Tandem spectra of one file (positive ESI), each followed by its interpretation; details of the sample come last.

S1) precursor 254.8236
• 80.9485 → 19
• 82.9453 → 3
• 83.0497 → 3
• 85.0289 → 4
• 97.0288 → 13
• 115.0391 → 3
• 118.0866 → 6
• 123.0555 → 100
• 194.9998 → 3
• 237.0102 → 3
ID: Probably not a sample metabolite as such: salt cluster ion, Cl4Na5+. A better scan would help confirm this. It comes off at 0.6 min.

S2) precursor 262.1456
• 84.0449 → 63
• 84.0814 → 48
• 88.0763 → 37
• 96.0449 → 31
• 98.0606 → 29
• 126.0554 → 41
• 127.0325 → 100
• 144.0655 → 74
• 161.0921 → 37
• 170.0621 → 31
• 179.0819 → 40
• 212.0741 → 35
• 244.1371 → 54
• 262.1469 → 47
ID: Precursor loses H2O to 244.1371. Fragments with one fitting formula: 126.0554 C6H8NO2+, 98.0606 C5H8NO+, 96.0449 C5H6NO+, 88.0763 C4H10NO+, 84.0814 C5H10N+, 84.0449 C4H6NO+. Commonly read as 84.0814 (lysine or pipecolate immonium), 84.0449 (glutamate or glutamine fragment), though other structures fit. It comes off at 0.6 min.

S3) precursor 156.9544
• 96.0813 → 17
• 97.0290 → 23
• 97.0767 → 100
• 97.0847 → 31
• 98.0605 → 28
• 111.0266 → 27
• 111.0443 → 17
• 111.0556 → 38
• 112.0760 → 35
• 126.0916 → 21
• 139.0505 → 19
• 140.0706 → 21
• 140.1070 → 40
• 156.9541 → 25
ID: Not annotated. It comes off at 0.6 min.

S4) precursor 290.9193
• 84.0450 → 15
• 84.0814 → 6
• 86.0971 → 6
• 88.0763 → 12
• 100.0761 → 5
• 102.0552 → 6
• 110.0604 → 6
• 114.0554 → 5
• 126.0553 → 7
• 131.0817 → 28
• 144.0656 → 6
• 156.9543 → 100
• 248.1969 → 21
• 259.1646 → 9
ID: Fragments with one fitting formula: 88.0763 C4H10NO+, 86.0971 C5H12N+, 84.0814 C5H10N+, 84.0450 C4H6NO+. It comes off at 0.6 min.

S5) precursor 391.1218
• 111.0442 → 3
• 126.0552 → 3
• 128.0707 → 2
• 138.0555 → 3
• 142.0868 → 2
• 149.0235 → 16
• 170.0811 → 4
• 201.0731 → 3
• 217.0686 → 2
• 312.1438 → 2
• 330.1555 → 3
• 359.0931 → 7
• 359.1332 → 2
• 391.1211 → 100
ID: Fragments with one fitting formula: 149.0235 C8H5O3+, 142.0868 C7H12NO2+, 138.0555 C7H8NO2+, 128.0707 C6H10NO2+, 126.0552 C6H8NO2+, 111.0442 C6H7O2+. Commonly read as 149.0235 (phthalate), though other structures fit. It comes off at 0.7 min.

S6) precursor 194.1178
• 91.0547 → 13 = C7H7+
• 94.0657 → 2 = C6H8N+
• 102.0555 → 2 = C4H8NO2+ (loss of C7H8)
• 120.0811 → 2 = C8H10N+ (loss of C3H6O2)
• 121.0888 → 4 = C8H11N+•
• 134.0964 → 8 = C9H12N+ (loss of C2H4O2)
• 138.0553 → 1 = C7H8NO2+ (loss of C4H8)
• 148.1120 → 3 = C10H14N+ (loss of CH2O2)
• 162.0556 → 1
• 162.0912 → 19 = C10H12NO+ (loss of CH4O)
• 166.0859 → 1 = C9H12NO2+ (loss of C2H4)
• 176.0706 → 3
• 176.1066 → 9 = C11H14NO+ (loss of H2O)
• 194.1177 → 100 = C11H16NO2+ (precursor)
ID: C11H16NO2+; most likely C11H15NO2 as [M+H]+. No structure assigned. It comes off at 0.7 min.

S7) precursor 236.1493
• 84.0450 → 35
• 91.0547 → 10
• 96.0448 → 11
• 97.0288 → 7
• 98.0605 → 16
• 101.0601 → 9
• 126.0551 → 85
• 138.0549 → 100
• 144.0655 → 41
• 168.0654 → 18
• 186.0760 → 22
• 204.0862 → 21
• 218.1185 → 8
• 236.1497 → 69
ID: Fragments with one fitting formula: 101.0601 C5H9O2+. It comes off at 0.7 min.

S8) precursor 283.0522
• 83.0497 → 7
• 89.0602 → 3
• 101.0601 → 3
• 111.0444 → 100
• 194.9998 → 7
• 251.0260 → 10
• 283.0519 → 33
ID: Fragments with one fitting formula: 83.0497 C5H7O+. Formula candidates: C17H12ClO2+ 0.18. It comes off at 0.8 min.

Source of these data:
Source given for the study: environmental samples
Mass spectrometer: Q Exactive
Preparation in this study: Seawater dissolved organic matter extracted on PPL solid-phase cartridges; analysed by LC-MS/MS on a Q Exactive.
Setting: coastal survey (MBHUI)
Extract: PPL solid phase extraction
Material: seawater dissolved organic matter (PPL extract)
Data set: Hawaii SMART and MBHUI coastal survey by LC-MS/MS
